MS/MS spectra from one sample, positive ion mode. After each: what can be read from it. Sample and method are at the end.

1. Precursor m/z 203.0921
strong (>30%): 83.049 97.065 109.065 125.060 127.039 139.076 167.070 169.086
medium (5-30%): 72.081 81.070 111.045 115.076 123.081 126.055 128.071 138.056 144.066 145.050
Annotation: Precursor loses 2 H2O to 167.070, CH2O2 + H2O to 139.076. Small ions: 144.066 C6H10NO3+, 138.056 C7H8NO2+, 115.076 C6H11O2+, 81.070 C6H9+, 72.081 C4H10N+. No confident formula. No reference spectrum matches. RT = 0.7 min

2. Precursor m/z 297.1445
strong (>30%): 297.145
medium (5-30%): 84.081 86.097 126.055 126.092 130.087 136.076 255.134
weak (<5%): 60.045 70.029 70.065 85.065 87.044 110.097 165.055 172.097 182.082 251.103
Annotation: C14H21N2O5+; most likely C14H20N2O5 as [M+H]+. No structure assigned. Likely class: Carboxylic acids and derivatives. RT = 0.6 min.
Peak assignments: 297.145: precursor | 255.134: C12H19N2O4+ (C2H2O lost) | 251.103: C12H15N2O4+ (C2H6O lost) | 182.082: C9H12NO3+ | 172.097: C8H14NO3+ | 165.055: C9H9O3+ | 136.076: C8H10NO+ | 130.087: C6H12NO2+ | 126.092: C7H12NO+ | 126.055: C6H8NO2+ | 110.097: C7H12N+ | 87.044: C4H7O2+ | 86.097: C5H12N+ | 85.065: C5H9O+ | 84.081: C5H10N+ | 70.065: C4H8N+ | 70.029: C3H4NO+ | 60.045: C2H6NO+

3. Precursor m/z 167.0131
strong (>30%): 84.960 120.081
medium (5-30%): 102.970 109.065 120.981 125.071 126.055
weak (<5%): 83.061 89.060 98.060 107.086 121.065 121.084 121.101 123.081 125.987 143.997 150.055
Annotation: Reads as calcium adduct ion (CaC5H7N2O2+). RT = 0.7 min

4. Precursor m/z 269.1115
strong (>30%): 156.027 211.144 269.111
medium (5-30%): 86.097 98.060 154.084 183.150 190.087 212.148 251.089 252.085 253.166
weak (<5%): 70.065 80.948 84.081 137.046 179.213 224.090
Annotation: C10H18N2NaO5+; most likely C10H18N2O5 as [M+Na]+. No structure assigned. RT = 0.7 min

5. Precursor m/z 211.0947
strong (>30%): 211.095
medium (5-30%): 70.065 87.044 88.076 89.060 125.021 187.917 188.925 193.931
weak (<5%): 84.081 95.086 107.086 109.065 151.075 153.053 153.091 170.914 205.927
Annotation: Small ions: 95.086 C7H11+, 89.060 C4H9O2+, 88.076 C4H10NO+, 87.044 C4H7O2+, 70.065 C4H8N+. Often a marker: 89.060 (polyethylene glycol unit), 70.065 (proline immonium); isomers are possible. No confident formula. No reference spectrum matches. RT = 0.6 min

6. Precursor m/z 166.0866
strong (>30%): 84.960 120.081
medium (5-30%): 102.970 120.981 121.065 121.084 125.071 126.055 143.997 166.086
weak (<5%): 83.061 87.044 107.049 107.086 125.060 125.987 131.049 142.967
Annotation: Ion formula C9H12NO2+; adduct and structure open. Much of the strong signal is not assigned to this ion. RT = 0.7 min

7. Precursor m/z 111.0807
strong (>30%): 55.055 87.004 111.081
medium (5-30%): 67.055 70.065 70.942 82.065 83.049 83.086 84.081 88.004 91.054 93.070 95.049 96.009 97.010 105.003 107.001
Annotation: Precursor loses H2O to 93.070, CO to 83.086, C2H4 to 83.049. Small ions: 93.070 C7H9+, 83.086 C6H11+, 82.065 C5H8N+, 70.065 C4H8N+, 67.055 C5H7+, 55.055 C4H7+. Often a marker: 70.065 (proline immonium); isomers are possible. No confident formula. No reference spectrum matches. RT = 0.7 min

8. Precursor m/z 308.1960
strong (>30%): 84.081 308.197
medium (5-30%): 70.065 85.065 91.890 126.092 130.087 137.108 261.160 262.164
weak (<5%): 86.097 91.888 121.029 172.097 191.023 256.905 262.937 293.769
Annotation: Tentative composition C16H26N3O3+. RT = 0.7 min.
Possible structures for C16H25N3O3 [M+H]+ (probability): CC(=O)NC(CCCCNCCCc1cccnc1)C(=O)O (in silico), p=0.11 | other, p=0.89
Peak assignments: 308.197: precursor | 261.160: C15H21N2O2+ (CH5NO lost) | 172.097: C8H14NO3+ | 137.108: C8H13N2+ | 130.087: C6H12NO2+ | 126.092: C7H12NO+ | 121.029: C7H5O2+ | 86.097: C5H12N+ | 85.065: C5H9O+ | 84.081: C5H10N+ | 70.065: C4H8N+

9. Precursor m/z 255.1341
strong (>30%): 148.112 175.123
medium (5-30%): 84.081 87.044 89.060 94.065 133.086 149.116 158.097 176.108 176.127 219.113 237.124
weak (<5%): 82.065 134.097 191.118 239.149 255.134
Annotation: [M+H]+ of C12H18N2O4; best candidate, uncertain: pyrraline, NC(CCCCn1c(C=O)ccc1CO)C(=O)O. Likely class: Carboxylic acids and derivatives. RT = 0.7 min.
Possible structures for C12H18N2O4 [M+H]+ (probability): pyrraline, NC(CCCCn1c(C=O)ccc1CO)C(=O)O, p=0.68 | NC(CCCCc1cc(CO)[nH]c1C=O)C(=O)O, p=0.04 | other, p=0.28
Peak assignments: 255.134: precursor | 237.124: C12H17N2O3+ (H2O lost) | 219.113: C12H15N2O2+ (2 H2O lost) | 191.118: C11H15N2O+ (CH2O2 + H2O lost) | 176.108: C11H14NO+ (CH5NO3 lost) | 175.123: C11H15N2+ (CH4O4 lost) | 158.097: C11H12N+ (CH7NO4 lost) | 148.112: C10H14N+ | 134.097: C9H12N+ | 133.086: C6H13O3+ | 94.065: C6H8N+ | 89.060: C4H9O2+ | 87.044: C4H7O2+ | 84.081: C5H10N+

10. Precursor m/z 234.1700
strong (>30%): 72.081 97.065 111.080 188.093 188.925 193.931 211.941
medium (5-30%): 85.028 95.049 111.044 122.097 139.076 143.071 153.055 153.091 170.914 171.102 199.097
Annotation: Tentative composition C11H24NO4+. RT = 0.7 min.
Peak assignments: 171.102: C9H15O3+ (C2H9NO lost) | 153.091: C9H13O2+ (C2H11NO2 lost) | 139.076: C8H11O2+ (C3H13NO2 lost) | 111.080: C7H11O+ | 111.044: C6H7O2+ | 97.065: C6H9O+ | 95.049: C6H7O+ | 85.028: C4H5O2+

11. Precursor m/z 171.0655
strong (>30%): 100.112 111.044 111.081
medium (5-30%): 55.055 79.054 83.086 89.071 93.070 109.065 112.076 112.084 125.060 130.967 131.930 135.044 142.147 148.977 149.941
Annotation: C8H11O4+; most likely C8H10O4 as [M+H]+. No structure assigned. RT = 0.6 min.
Possible structures for C8H10O4 [M+H]+ (probability): 3,4-dihydroxyphenylglycol, OCC(O)c1ccc(O)c(O)c1, p=0.07 | 1,6-Dihydroxy-4-methylcyclohexa-2,4-diene-1-carboxylic acid, CC1=CC(O)C(O)(C(=O)O)C=C1, p=0.04 | other, p=0.89
Peak assignments: 135.044: C8H7O2+ (2 H2O lost) | 125.060: C7H9O2+ (CH2O2 lost) | 111.044: C6H7O2+ (C2H4O2 lost) | 109.065: C7H9O+ (CH2O3 lost) | 93.070: C7H9+ (CH2O4 lost) | 83.086: C6H11+ (C2O4 lost) | 79.054: C6H7+ (C2H4O4 lost) | 55.055: C4H7+

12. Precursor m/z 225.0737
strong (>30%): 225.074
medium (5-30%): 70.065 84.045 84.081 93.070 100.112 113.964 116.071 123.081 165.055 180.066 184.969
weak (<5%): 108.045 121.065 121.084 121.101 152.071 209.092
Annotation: Small ions: 116.071 C5H10NO2+, 93.070 C7H9+, 84.045 C4H6NO+, 70.065 C4H8N+. Often a marker: 84.045 (glutamate or glutamine fragment), 70.065 (proline immonium); isomers are possible. No confident formula. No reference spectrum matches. RT = 0.6 min

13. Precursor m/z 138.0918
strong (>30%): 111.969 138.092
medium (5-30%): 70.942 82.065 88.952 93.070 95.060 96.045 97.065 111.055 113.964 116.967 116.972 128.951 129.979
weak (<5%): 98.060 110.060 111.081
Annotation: Ion formula C8H12NO+; adduct and structure open. This scan alone may not settle the call. RT = 0.7 min

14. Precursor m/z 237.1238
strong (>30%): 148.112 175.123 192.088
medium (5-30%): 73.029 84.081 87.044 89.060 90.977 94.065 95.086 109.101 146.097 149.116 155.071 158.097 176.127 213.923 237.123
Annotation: Tentative composition C12H17N2O3+. RT = 0.7 min.
Possible structures for C12H18N2O4 [M+H-H2O]+ (probability): pyrraline, NC(CCCCn1c(C=O)ccc1CO)C(=O)O, p=0.23 | other, p=0.77
Peak assignments: 237.123: precursor | 192.088: C10H12N2O2+• | 175.123: C11H15N2+ (CH2O3 lost) | 158.097: C11H12N+ (CH5NO3 lost) | 155.071: C8H11O3+ (C4H6N2 lost) | 148.112: C10H14N+ (C2H3NO3 lost) | 146.097: C10H12N+ (C2H5NO3 lost) | 109.101: C8H13+ | 95.086: C7H11+ | 94.065: C6H8N+ | 87.044: C4H7O2+ | 84.081: C5H10N+ | 73.029: C3H5O2+

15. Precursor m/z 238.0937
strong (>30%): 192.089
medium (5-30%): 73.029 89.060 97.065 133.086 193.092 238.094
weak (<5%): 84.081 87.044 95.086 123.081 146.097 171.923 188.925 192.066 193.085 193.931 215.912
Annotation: Tentative composition C9H12N5O3+. RT = 0.7 min.
Possible structures for C9H11N5O3 [M+H]+ (probability): Sepiapterin, CC(O)C(=O)C1=Nc2c([nH]c(N)nc2=O)NC1, p=0.32 | other, p=0.68
Peak assignments: 238.094: precursor | 192.089: C8H10N5O+ (CH2O2 lost) | 97.065: C6H9O+ | 89.060: C4H9O2+ | 73.029: C3H5O2+

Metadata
Source: Mus musculus
Instrument: Q Exactive
Treatment: mono-colonized with Prevotella buccae
Material: feces
Title: Mono-Colonized GF Reporter Mice
